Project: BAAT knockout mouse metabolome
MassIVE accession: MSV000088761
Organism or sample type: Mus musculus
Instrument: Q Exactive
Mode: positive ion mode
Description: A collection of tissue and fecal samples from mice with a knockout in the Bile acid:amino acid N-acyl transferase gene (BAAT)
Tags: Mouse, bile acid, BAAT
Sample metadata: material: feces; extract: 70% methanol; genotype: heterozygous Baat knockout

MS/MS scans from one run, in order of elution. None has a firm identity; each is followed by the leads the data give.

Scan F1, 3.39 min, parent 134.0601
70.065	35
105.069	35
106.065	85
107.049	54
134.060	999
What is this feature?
Ion C8H8NO+, likely [M+H]+ of C8H7NO; structure open.
Structure candidates for C8H7NO [M+H]+, most likely first: 1,2-dihydrocyclopenta[c]pyridin-7-one, O=C1C=CC2=C1CNC=C2, p=0.11; 2,3-dihydroindol-7-one, O=C1C=CC=C2CCN=C12, p=0.09; 4-Hydroxyphenylacetonitrile, N#CCc1ccc(O)cc1, p=0.08; 2H-isoindol-5-ol, Oc1ccc2c[nH]cc2c1, p=0.06; none of these, p=0.66
Peak formulas, by exact mass: 106.065 = C7H8N+ (loss of CO); 107.049 = C7H7O+ (loss of HCN); 134.060 = C8H8NO+ (precursor)

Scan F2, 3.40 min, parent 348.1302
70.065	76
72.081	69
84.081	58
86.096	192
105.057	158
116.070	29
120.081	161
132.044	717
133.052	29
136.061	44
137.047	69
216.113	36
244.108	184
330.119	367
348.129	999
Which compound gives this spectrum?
Tentative composition C15H18N5O5+. This ion alone may not settle the call.
Peak formulas, by exact mass: 70.065 = C4H8N+; 72.081 = C4H10N+; 84.081 = C5H10N+; 86.096 = C5H12N+; 105.057 = C7H7N+•; 116.070 = C5H10NO2+; 120.081 = C8H10N+; 132.044 = C8H6NO+; 136.061 = C5H6N5+; 137.047 = C5H5N4O+; 216.113 = C12H14N3O+; 244.108 = C13H14N3O2+; 330.119 = C15H16N5O4+ (loss of H2O); 348.129 = C15H18N5O5+ (precursor)

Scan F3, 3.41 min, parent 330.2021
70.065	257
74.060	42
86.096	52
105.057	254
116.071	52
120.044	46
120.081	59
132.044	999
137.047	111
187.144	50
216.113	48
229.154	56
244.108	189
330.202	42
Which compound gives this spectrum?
Ion C15H28N3O5+, likely [M+H]+ of C15H27N3O5; structure open. Likely class: Carboxylic acids and derivatives.
Structure candidates for C15H27N3O5 [M+H]+, most likely first: Thr-Leu-Pro, CC(C)CC(NC(=O)C(N)C(C)O)C(=O)N1CCCC1C(=O)O, p=0.09; Thr-Ile-Pro, CCC(C)C(NC(=O)C(N)C(C)O)C(=O)N1CCCC1C(=O)O, p=0.09; none of these, p=0.82
Peak formulas, by exact mass: 70.065 = C4H8N+; 74.060 = C3H8NO+; 86.096 = C5H12N+; 105.057 = C7H7N+•; 116.071 = C5H10NO2+; 120.044 = C7H6NO+; 120.081 = C8H10N+; 132.044 = C8H6NO+; 137.047 = C7H7NO2+•; 187.144 = C9H19N2O2+; 216.113 = C12H14N3O+; 229.154 = C11H21N2O3+; 330.202 = C15H28N3O5+ (precursor)
